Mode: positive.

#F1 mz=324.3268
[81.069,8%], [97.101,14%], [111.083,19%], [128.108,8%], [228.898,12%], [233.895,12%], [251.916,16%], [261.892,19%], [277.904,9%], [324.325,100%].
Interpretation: Small ions: 128.108 C7H14NO+, 97.101 C7H13+. No confident formula. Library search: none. It comes off at 653 s.

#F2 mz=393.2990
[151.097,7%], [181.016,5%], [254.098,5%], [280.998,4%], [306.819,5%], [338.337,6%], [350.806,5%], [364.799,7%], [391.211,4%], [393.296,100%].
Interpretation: Tentative composition C24H41O4+. A better scan would help confirm this. It comes off at 682 s.

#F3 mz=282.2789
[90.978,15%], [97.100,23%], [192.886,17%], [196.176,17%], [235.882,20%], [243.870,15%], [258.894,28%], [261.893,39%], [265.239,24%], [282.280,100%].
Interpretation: Tentative composition C18H36NO+. Some main peaks are unassigned, so the spectrum may be mixed. It comes off at 697 s.

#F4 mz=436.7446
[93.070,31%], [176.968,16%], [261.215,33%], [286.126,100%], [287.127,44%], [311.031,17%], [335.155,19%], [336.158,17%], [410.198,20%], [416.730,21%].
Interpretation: Small ions: 93.070 C7H9+. No confident formula. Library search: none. It comes off at 725 s.

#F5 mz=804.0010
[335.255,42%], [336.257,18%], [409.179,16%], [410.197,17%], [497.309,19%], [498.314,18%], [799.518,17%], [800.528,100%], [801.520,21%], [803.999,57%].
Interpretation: No confident formula. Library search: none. It comes off at 725 s.

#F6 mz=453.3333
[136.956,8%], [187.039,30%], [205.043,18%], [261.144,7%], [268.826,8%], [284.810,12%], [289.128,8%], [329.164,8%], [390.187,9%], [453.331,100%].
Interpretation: No confident formula. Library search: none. It comes off at 765 s.

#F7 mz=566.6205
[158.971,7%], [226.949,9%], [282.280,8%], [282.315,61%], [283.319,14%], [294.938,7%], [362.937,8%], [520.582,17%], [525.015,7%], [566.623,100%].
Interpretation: Tentative composition C38H80NO+. A better scan would help confirm this. Confidence 0.81. It comes off at 848 s.
Peak formulas, by exact mass: 566.623 = C38H80NO+ (precursor); 520.582 = C36H74N+; 282.315 = C19H40N+

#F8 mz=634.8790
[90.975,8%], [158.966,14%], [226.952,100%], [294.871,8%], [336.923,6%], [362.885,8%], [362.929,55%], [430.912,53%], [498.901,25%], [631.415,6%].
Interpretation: Likely inorganic or metal-containing ion. Confidence 0.80. It comes off at 875 s.

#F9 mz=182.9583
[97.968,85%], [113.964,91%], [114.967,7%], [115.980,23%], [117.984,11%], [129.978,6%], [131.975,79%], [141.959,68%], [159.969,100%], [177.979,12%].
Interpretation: Likely inorganic or metal-containing ion. Confidence 0.80. It comes off at 899 s.

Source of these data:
Source: Citrus sinensis
Acquired on: maXis 4G
Preparation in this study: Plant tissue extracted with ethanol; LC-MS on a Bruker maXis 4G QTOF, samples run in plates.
Run details: strain: Ruby Red; genotype: rootstock: 897 (Cleo x Flying Dragon Trifoliate); hlb disease rating: 1; health: Unclassified; material: Leaf
Study: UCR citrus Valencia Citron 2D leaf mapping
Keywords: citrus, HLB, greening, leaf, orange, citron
